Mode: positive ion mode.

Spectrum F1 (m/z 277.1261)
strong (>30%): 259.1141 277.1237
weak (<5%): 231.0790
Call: Ion C10H22NaO7+, likely [M+Na]+ of C10H22O7; structure open. A better scan would help confirm this. Confidence 0.80. Retention time: 110 s.
Assigned peaks: 259.1141: C10H20NaO6+ (loss of H2O); 277.1237: C10H22NaO7+ precursor

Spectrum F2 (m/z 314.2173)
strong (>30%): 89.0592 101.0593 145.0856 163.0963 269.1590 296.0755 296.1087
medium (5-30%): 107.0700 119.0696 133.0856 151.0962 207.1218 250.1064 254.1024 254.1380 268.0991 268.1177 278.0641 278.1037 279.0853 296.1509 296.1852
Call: Ion C13H32NO7+, likely [M+NH4]+ of C13H28O7; structure open. Confidence 0.80. Retention time: 112 s.
Assigned peaks: 89.0592: C4H9O2+; 101.0593: C5H9O2+; 107.0700: C4H11O3+; 119.0696: C5H11O3+ (loss of C8H21NO4); 133.0856: C6H13O3+ (loss of C7H19NO4); 145.0856: C7H13O3+ (loss of C6H19NO4); 151.0962: C6H15O4+ (loss of C7H17NO3); 163.0963: C7H15O4+ (loss of C6H17NO3); 269.1590: C11H25O7+ (loss of C2H7N)

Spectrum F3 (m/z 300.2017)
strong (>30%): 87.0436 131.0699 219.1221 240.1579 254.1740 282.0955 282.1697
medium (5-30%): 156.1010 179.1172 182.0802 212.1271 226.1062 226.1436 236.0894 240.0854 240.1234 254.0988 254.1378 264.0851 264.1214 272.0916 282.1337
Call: Best ion formula, uncertain: C12H30NO7+. A better scan would help confirm this. Retention time: 112 s.

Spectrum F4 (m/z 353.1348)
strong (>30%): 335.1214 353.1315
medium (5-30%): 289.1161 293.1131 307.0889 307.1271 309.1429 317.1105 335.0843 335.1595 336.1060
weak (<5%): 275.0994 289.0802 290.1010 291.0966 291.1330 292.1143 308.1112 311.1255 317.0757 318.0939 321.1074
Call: Losses from the precursor: NH3 to 336.1060, CO2 to 309.1429, CH2O2 to 307.1271, C2H4O2 to 293.1131. Formula candidates: C16H21N2O7+ (score 0.82, explains 66%). Top candidate: [M+H]+ of C16H20N2O7. Assuming C16H21N2O7+: fragment formulas: 336.1060 C16H18NO7+, 335.1214 C16H19N2O6+, 321.1074 C15H17N2O6+, 309.1429 C15H21N2O5+, 308.1112 C15H18NO6+, 307.1271 C15H19N2O5+, 293.1131 C14H17N2O5+, 291.1330 C15H19N2O4+, 291.0966 C14H15N2O5+, 290.1010 C15H16NO5+, 289.1161 C15H17N2O4+, 289.0802 C14H13N2O5+. Retention time: 114 s.

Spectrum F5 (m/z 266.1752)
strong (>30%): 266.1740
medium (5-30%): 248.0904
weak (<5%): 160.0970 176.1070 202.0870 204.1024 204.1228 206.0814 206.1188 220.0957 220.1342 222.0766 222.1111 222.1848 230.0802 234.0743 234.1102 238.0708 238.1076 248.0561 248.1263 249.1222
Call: Best ion formula, uncertain: C15H24NO3+. A better scan would help confirm this. Retention time: 114 s.

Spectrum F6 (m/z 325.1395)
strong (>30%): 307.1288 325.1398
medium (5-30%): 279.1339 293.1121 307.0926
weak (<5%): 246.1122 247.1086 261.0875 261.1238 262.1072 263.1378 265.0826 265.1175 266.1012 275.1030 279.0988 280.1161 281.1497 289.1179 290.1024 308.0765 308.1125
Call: Ion C15H21N2O6+, likely [M+H]+ of C15H20N2O6; structure open. Retention time: 115 s.

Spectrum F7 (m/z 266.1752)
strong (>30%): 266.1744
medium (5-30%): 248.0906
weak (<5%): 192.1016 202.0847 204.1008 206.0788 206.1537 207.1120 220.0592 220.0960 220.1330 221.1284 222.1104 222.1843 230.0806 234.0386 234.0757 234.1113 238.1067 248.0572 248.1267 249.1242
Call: Best ion formula, uncertain: C15H24NO3+. A better scan would help confirm this. Retention time: 121 s.

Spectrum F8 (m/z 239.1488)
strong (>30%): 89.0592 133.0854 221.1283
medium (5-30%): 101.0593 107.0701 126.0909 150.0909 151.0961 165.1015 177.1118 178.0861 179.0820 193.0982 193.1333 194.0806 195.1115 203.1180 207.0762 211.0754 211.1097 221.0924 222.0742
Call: Likely pentaethylene glycol, OCCOCCOCCOCCOCCO (C10H22O6, [M+H]+). Retention time: 121 s.

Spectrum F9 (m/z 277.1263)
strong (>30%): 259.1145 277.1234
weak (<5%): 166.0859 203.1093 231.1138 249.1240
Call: Losses from the precursor: H2O to 259.1145. Formula candidates: C16H21O2S+ (score 0.37, explains 48%). Retention time: 122 s.

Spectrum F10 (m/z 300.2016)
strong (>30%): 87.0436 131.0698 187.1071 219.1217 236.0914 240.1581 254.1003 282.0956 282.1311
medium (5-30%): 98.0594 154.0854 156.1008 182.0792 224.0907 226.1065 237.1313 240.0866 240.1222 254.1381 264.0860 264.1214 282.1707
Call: Best ion formula, uncertain: C12H30NO7+. A better scan would help confirm this. Retention time: 123 s.

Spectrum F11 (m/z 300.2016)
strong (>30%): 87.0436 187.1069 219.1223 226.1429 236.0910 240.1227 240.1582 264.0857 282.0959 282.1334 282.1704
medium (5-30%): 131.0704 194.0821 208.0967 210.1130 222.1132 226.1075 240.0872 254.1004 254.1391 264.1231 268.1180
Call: Best ion formula, uncertain: C12H30NO7+. A better scan would help confirm this. Retention time: 125 s.

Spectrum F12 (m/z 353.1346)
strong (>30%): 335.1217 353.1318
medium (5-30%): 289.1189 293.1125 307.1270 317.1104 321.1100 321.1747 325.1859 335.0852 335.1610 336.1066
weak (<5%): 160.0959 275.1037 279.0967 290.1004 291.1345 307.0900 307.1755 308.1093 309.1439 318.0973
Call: Losses from the precursor: NH3 to 336.1066, H2O to 335.1217, CH2O2 to 307.1270, C2H4O2 to 293.1125. By mass alone: 160.0959 C7H14NO3+. Retention time: 125 s.

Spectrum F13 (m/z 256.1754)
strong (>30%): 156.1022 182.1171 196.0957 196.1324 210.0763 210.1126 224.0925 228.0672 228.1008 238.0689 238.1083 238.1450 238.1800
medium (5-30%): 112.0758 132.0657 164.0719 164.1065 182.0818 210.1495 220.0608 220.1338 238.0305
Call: Best ion formula, uncertain: C10H26NO6+. Another ion of the same compound would help confirm this. Retention time: 129 s.

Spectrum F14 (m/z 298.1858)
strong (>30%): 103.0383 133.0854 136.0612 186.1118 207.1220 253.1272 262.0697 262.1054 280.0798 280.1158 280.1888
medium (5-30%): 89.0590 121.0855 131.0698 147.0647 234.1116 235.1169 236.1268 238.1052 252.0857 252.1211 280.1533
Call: The ion is C12H28NO7+. A better scan would help confirm this. Retention time: 131 s.

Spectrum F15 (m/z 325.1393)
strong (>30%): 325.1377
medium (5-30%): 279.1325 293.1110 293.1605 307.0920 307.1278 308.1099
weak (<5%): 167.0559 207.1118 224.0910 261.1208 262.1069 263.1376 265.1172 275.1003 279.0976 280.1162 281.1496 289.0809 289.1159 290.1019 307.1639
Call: Ion C15H21N2O6+, likely [M+H]+ of C15H20N2O6; structure open. Confidence 0.78. Retention time: 135 s.
Assigned peaks: 207.1118: C11H15N2O2+ (loss of C4H6O4); 224.0910: C11H14NO4+ (loss of C4H7NO2); 262.1069: C14H16NO4+ (loss of CH5NO2); 263.1376: C14H19N2O3+ (loss of CH2O3); 265.1172: C13H17N2O4+ (loss of C2H4O2); 279.1325: C14H19N2O4+ (loss of CH2O2); 280.1162: C14H18NO5+ (loss of CH3NO); 290.1019: C15H16NO5+ (loss of H2O + NH3); 307.1278: C15H19N2O5+ (loss of H2O); 325.1377: C15H21N2O6+ precursor

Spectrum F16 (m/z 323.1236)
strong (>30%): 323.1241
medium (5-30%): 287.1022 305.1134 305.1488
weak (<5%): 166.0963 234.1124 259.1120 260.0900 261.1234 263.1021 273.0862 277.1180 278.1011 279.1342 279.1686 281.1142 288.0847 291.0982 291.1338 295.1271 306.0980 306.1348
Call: The ion is C15H19N2O6+. Retention time: 138 s.

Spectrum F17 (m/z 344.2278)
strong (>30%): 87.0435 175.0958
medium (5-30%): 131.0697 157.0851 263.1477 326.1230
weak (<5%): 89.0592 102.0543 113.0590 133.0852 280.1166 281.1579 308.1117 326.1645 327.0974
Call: Best ion formula, uncertain: C14H34NO8+. Confidence 0.50. Retention time: 139 s.
Possible structures for C14H30O8 [M+NH4]+ (probability): heptaethylene glycol, OCCOCCOCCOCCOCCOCCOCCO (0.30); none of these (0.70)
Assigned peaks: 87.0435: C4H7O2+; 89.0592: C4H9O2+; 131.0697: C6H11O3+; 157.0851: C8H13O3+ (loss of C6H21NO5); 175.0958: C8H15O4+ (loss of C6H19NO4); 263.1477: C12H23O6+ (loss of C2H11NO2)

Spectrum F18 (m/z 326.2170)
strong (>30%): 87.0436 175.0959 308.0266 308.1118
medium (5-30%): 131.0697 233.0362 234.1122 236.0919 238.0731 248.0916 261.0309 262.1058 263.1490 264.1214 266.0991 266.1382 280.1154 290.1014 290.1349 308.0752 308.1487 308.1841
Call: The ion is C14H32NO7+. A better scan would help confirm this. Retention time: 144 s.

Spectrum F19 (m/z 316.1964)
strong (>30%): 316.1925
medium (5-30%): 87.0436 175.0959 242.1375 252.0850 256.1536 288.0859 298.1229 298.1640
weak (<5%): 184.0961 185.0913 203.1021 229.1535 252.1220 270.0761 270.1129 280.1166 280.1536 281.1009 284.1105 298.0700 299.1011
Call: Best ion formula, uncertain: C12H30NO8+. Another ion of the same compound would help confirm this. Retention time: 145 s.

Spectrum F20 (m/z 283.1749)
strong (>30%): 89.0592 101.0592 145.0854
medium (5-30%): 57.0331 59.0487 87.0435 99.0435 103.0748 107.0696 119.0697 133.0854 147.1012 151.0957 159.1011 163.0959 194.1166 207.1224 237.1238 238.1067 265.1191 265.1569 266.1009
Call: Formula candidates: C12H27O7+ (score 0.81, explains 78%). Top candidate: [M+H]+ of C12H26O7. Assuming C12H27O7+: fragment formulas: 207.1224 C9H19O5+, 163.0959 C7H15O4+, 151.0957 C6H15O4+, 147.1012 C7H15O3+, 145.0854 C7H13O3+, 133.0854 C6H13O3+, 119.0697 C5H11O3+, 107.0696 C4H11O3+, 103.0748 C5H11O2+, 101.0592 C5H9O2+, 99.0435 C5H7O2+, 89.0592 C4H9O2+, 87.0435 C4H7O2+, 59.0487 C3H7O+, 57.0331 C3H5O+. Retention time: 148 s.

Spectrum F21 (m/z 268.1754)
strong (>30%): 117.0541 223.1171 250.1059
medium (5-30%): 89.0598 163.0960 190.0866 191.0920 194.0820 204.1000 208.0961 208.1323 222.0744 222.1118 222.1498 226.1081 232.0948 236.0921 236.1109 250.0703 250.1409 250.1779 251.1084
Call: The ion is C11H26NO6+. A better scan would help confirm this. Retention time: 152 s.

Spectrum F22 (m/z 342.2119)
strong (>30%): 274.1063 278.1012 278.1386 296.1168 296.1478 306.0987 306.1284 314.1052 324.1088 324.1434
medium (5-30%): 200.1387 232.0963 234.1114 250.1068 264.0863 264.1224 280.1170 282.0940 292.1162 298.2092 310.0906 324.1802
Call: Best ion formula, uncertain: C14H32NO8+. Retention time: 154 s.

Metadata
Source given for the study: environmental samples
Mass spectrometer: LTQ Orbitrap Elite
Study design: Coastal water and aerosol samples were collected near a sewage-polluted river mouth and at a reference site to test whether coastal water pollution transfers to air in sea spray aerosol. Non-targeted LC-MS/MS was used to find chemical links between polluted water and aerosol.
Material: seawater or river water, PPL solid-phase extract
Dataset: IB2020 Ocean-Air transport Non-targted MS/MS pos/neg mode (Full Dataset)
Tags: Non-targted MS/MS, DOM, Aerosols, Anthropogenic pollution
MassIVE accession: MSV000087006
